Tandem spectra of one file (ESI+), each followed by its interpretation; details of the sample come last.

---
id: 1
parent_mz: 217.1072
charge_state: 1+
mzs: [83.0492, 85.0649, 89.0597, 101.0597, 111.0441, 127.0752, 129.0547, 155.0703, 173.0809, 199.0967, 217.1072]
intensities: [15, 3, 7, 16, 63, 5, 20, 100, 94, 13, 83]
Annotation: Tentatively Lactone G (AA-DEG), O=C1CCCCC(=O)OCCOCCO1 (C10H16O5, [M+H]+). Confidence 0.62. Elutes at 141 s.
Ranked candidates for C10H16O5 [M+H]+: Lactone G (AA-DEG), O=C1CCCCC(=O)OCCOCCO1, p=62% | something else, p=38%
Peaks: 83.0492: C5H7O+ loss of C5H10O4 | 89.0597: C4H9O2+ loss of C6H8O3 | 101.0597: C5H9O2+ loss of C5H8O3 | 111.0441: C6H7O2+ loss of C4H10O3 | 127.0752: C7H11O2+ loss of C3H6O3 | 129.0547: C6H9O3+ loss of C4H8O2 | 155.0703: C8H11O3+ loss of C2H6O2 | 173.0809: C8H13O4+ loss of C2H4O | 199.0967: C10H15O4+ loss of H2O | 217.1072: precursor

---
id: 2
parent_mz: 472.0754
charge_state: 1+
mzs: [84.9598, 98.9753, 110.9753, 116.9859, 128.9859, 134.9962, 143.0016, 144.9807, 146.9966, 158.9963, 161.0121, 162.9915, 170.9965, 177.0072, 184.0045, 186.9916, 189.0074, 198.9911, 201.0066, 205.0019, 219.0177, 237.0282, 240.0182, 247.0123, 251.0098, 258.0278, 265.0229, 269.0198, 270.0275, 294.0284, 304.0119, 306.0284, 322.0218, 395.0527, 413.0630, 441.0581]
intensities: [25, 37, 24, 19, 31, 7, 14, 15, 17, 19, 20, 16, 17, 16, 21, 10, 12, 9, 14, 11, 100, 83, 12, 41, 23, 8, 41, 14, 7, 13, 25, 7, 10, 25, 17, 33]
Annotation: Reads as metal adduct ion. Confidence 0.78. Elutes at 143 s.

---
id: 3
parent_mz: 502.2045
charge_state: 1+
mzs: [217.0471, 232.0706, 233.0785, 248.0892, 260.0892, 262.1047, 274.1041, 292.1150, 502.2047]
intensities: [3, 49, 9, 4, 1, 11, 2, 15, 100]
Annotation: Ion C24H33NNaO9+, likely [M+Na]+ of C24H33NO9; structure open. Confidence 0.79. Elutes at 145 s.
Ranked candidates for C24H33NO9 [M+Na]+: COc1cc(C(NCCO)C(CO)Oc2c(OC)cc(C=CCO)cc2OC)cc(OC)c1O (in silico), p=20% | something else, p=80%
Peaks: 217.0471: C10H10NaO4+ | 232.0706: C11H13NaO4+• | 233.0785: C11H14NaO4+ | 248.0892: C11H15NNaO4+ | 262.1047: C12H17NNaO4+ | 292.1150: C13H19NNaO5+ | 502.2047: precursor

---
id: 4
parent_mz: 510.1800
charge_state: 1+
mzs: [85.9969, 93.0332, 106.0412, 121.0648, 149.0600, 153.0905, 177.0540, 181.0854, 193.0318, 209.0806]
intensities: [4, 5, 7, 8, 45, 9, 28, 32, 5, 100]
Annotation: Ranked ion formulas (unconfirmed): C18H33NNaO14+ 0.72; C24H32NO9S+ 0.10. The first would be C18H33NO14 as [M+Na]+. Assuming C18H33NNaO14+: assigned ions: 209.0806 C11H13O4+, 193.0318 C4H10NaO7+, 181.0854 C10H13O3+, 177.0540 C10H9O3+, 153.0905 C9H13O2+, 149.0600 C9H9O2+, 121.0648 C8H9O+, 93.0332 C6H5O+. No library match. Elutes at 145 s.

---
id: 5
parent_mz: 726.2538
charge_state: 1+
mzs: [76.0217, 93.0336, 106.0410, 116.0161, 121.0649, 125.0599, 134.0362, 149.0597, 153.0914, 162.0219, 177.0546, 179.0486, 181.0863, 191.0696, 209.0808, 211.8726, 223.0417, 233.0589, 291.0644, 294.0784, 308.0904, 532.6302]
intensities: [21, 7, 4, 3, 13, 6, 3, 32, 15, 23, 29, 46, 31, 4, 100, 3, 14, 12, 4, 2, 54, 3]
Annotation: Best ion formula, uncertain: C32H44N3O14S+. Likely class: Carboxylic acids and derivatives. Confidence 0.84. Elutes at 146 s.
Ranked candidates for C32H43N3O14S [M+H]+: COc1cc(C(SCC(NC(=O)CCC(N)C(=O)O)C(=O)NCC(=O)O)C(CO)Oc2c(OC)cc(C=CCO)cc2OC)cc(OC)c1O (in silico), p=12% | something else, p=88%
Peaks: 76.0217: C2H6NS+ | 93.0336: C6H5O+ | 121.0649: C8H9O+ | 125.0599: C7H9O2+ | 149.0597: C9H9O2+ | 153.0914: C9H13O2+ | 162.0219: C5H8NO3S+ | 177.0546: C10H9O3+ | 181.0863: C10H13O3+ | 209.0808: C11H13O4+

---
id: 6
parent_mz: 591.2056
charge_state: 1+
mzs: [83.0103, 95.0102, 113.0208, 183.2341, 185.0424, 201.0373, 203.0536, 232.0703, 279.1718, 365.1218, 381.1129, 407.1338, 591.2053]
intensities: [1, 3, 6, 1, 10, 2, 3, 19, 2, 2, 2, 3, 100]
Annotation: Ion C27H36NaO13+, likely [M+Na]+ of C27H36O13; structure open. Confidence 0.95. Elutes at 146 s.
Ranked candidates for C27H36O13 [M+Na]+: Guaiacylglycerol beta-sinapyl ether 7-O-glucoside, COc1cc(C(OC2OC(CO)C(O)C(O)C2O)C(CO)Oc2c(OC)cc(C=CCO)cc2OC)ccc1O, p=11% | COc1cc(C(O)C(COC2OC(CO)C(O)C(O)C2O)Oc2c(OC)cc(C=CCO)cc2OC)ccc1O, p=7% | Citrusin B, COc1cc(C(O)C(CO)Oc2c(OC)cc(C=CCO)cc2OC)ccc1OC1OC(CO)C(O)C(O)C1O, p=6% | something else, p=76%
Peaks: 83.0103: C2H4NaO2+ | 95.0102: C3H4NaO2+ | 113.0208: C3H6NaO3+ | 185.0424: C6H10NaO5+ | 201.0373: C6H10NaO6+ | 203.0536: C6H12NaO6+ | 232.0703: C11H13NaO4+• | 279.1718: C18H24NaO+ | 407.1338: C20H23O9+ loss of C7H13NaO4 | 591.2053: precursor

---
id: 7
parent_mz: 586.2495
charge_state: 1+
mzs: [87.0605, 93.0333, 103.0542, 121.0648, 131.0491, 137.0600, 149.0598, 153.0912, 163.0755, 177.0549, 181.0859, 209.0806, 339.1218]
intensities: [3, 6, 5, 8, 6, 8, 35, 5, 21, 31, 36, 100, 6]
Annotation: Tentatively Citrusin B, COc1cc(C(O)C(CO)Oc2c(OC)cc(C=CCO)cc2OC)ccc1OC1OC(CO)C(O)C(O)C1O or a related isomer (C27H36O13, [M+NH4]+). Confidence 0.52. Elutes at 147 s.
Ranked candidates for C27H36O13 [M+NH4]+: Citrusin B, COc1cc(C(O)C(CO)Oc2c(OC)cc(C=CCO)cc2OC)ccc1OC1OC(CO)C(O)C(O)C1O, p=30% | Guaiacylglycerol beta-sinapyl ether 7-O-glucoside, COc1cc(C(OC2OC(CO)C(O)C(O)C2O)C(CO)Oc2c(OC)cc(C=CCO)cc2OC)ccc1O, p=11% | COc1cc(C(O)C(CO)Oc2c(OC)cc(C=CCOC3OC(CO)C(O)C(O)C3O)cc2OC)ccc1O, p=3% | something else, p=56%
Peaks: 93.0333: C6H5O+ | 103.0542: C8H7+ | 121.0648: C8H9O+ | 131.0491: C9H7O+ | 137.0600: C8H9O2+ | 149.0598: C9H9O2+ | 153.0912: C9H13O2+ | 163.0755: C10H11O2+ | 177.0549: C10H9O3+ | 181.0859: C10H13O3+ | 209.0806: C11H13O4+

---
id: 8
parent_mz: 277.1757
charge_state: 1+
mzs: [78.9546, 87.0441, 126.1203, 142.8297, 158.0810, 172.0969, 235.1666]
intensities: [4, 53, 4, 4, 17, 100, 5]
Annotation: Best ion formula, uncertain: C12H25N2O5+. Confidence 0.90. Elutes at 147 s.
Peaks: 87.0441: C4H7O2+ loss of C8H18N2O3 | 158.0810: C7H12NO3+ loss of C5H13NO2 | 172.0969: C8H14NO3+ loss of C4H11NO2

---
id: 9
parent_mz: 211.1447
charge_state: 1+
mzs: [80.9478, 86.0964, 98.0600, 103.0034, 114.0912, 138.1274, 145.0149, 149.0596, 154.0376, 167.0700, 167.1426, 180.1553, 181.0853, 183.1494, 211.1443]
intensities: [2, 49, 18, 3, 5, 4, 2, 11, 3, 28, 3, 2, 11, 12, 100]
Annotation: Tentatively Cyclo(proline-leucine), CC(C)CC1NC(=O)C2CCCN2C1=O or a related isomer (C11H18N2O2, [M+H]+). Confidence 0.66. Elutes at 152 s.
Ranked candidates for C11H18N2O2 [M+H]+: Cyclo(proline-leucine), CC(C)CC1NC(=O)C2CCCN2C1=O, p=37% | something else, p=63%
Peaks: 86.0964: C5H12N+ loss of C6H7NO2 | 98.0600: C5H8NO+ loss of C6H11NO | 114.0912: C6H12NO+ loss of C5H7NO | 138.1274: C9H16N+ loss of C2H3NO2 | 183.1494: C10H19N2O+ loss of CO | 211.1443: precursor

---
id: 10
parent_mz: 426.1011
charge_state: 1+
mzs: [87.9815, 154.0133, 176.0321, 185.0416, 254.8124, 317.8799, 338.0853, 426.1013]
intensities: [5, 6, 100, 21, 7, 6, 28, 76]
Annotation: Ion C16H21NNaO11+, likely [M+Na]+ of C16H21NO11; structure open. Confidence 0.80. Elutes at 154 s.
Peaks: 154.0133: C6H4NO4+ | 176.0321: C7H7NNaO3+ | 185.0416: C6H10NaO5+ | 426.1013: precursor

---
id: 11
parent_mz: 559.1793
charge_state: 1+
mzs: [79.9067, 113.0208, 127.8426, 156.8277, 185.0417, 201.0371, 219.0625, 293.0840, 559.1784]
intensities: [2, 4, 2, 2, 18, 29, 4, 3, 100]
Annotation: Best ion formula, uncertain: C26H32NaO12+. Confidence 0.73. Elutes at 154 s.
Ranked candidates for C26H32O12 [M+Na]+: 1-Hydroxypinoresinol 1-O-glucoside, COc1cc(C2OCC3(OC4OC(CO)C(O)C(O)C4O)C(c4ccc(O)c(OC)c4)OCC23)ccc1O, p=8% | COc1cc(C(=O)C(CO)Oc2ccc(C=CCOC3OC(CO)C(O)C(O)C3O)cc2OC)ccc1O (in silico), p=8% | something else, p=84%
Peaks: 113.0208: C3H6NaO3+ | 185.0417: C6H10NaO5+ | 201.0371: C6H10NaO6+ | 219.0625: C10H12NaO4+ | 293.0840: C9H18NaO9+ | 559.1784: precursor

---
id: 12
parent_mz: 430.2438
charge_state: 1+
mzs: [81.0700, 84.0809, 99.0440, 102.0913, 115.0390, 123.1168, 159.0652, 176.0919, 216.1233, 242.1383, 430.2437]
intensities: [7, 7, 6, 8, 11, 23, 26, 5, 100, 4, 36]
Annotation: [M+H]+ of C21H35NO8, probably COC(=O)CCC(=O)OCCN1C(C)(C)CC(OC(=O)CCC(=O)OC)CC1(C)C. Likely class: Carboxylic acids and derivatives. Confidence 0.78. Elutes at 155 s.
Ranked candidates for C21H35NO8 [M+H]+: COC(=O)CCC(=O)OCCN1C(C)(C)CC(OC(=O)CCC(=O)OC)CC1(C)C, p=78% | something else, p=22%
Peaks: 81.0700: C6H9+ | 84.0809: C5H10N+ tetrahydropyridinium (piperidine type) | 99.0440: C5H7O2+ | 102.0913: C5H12NO+ | 115.0390: C5H7O3+ (piece *C(=O)CCC(=O)OC) | 123.1168: C9H15+ | 159.0652: C7H11O4+ (piece *CCOC(=O)CCC(=O)OC) | 176.0919: C7H14NO4+ | 216.1233: C10H18NO4+ | 242.1383: C12H20NO4+ loss of C9H16O4 | 430.2437: precursor

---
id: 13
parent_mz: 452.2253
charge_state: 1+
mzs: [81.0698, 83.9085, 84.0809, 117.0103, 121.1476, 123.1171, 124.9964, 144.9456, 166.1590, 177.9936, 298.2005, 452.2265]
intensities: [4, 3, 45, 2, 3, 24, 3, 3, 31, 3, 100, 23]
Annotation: Tentatively COC(=O)CCC(=O)OCCN1C(C)(C)CC(OC(=O)CCC(=O)OC)CC1(C)C (C21H35NO8, [M+Na]+). Confidence 0.51. Elutes at 155 s.
Ranked candidates for C21H35NO8 [M+Na]+: COC(=O)CCC(=O)OCCN1C(C)(C)CC(OC(=O)CCC(=O)OC)CC1(C)C, p=51% | something else, p=49%
Peaks: 84.0809: C5H10N+ | 123.1171: C9H15+ | 166.1590: C11H20N+ | 298.2005: C16H28NO4+ loss of C5H7NaO4 | 452.2265: precursor

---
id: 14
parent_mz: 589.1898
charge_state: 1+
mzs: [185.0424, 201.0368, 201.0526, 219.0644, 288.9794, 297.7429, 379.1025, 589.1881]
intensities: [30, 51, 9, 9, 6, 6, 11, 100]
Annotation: Best ion formula, uncertain: C27H34NaO13+. This scan alone may not settle the call. Confidence 0.77. Elutes at 156 s.
Peaks: 185.0424: C6H10NaO5+ | 201.0368: C6H10NaO6+ | 201.0526: C10H10NaO3+ | 219.0644: C12H11O4+ | 288.9794: C7H6NaO11+ | 379.1025: C18H19O9+ | 589.1881: precursor

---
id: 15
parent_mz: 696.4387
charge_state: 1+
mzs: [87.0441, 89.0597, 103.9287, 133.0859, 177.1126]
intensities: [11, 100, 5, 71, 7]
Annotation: [M+NH4]+ of C30H62O16, probably HO-PEG15-OH, OCCOCCOCCOCCOCCOCCOCCOCCOCCOCCOCCOCCOCCOCCOCCO. Confidence 0.89. Elutes at 156 s.
Ranked candidates for C30H62O16 [M+NH4]+: HO-PEG15-OH, OCCOCCOCCOCCOCCOCCOCCOCCOCCOCCOCCOCCOCCOCCOCCO, p=89% | something else, p=11%
Peaks: 87.0441: C4H7O2+ | 89.0597: C4H9O2+ (piece *CCOCCO) | 133.0859: C6H13O3+ (piece *CCOCCOCCO) | 177.1126: C8H17O4+ (piece *CCOCCOCCOCCO)

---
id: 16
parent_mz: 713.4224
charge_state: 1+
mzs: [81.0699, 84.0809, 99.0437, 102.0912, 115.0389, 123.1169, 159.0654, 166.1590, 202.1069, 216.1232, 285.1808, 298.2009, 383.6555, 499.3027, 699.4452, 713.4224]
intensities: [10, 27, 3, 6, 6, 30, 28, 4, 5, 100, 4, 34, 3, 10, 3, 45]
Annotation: Best ion formula, uncertain: C36H61N2O12+. Confidence 0.67. Elutes at 157 s.
Peaks: 81.0699: C6H9+ | 84.0809: C5H10N+ | 102.0912: C5H12NO+ | 115.0389: C5H7O3+ | 123.1169: C9H15+ | 159.0654: C7H11O4+ | 166.1590: C11H20N+ | 202.1069: C9H16NO4+ | 216.1232: C10H18NO4+ | 298.2009: C16H28NO4+ | 499.3027: C25H43N2O8+ | 713.4224: precursor

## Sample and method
Species: Zea mays, Bacillus subtilis
Acquired on: Q-Exactive
Preparation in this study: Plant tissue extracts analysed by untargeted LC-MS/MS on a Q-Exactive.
This injection: time: time point T4; material: root
Data set: Corn Time Laps II
Keywords: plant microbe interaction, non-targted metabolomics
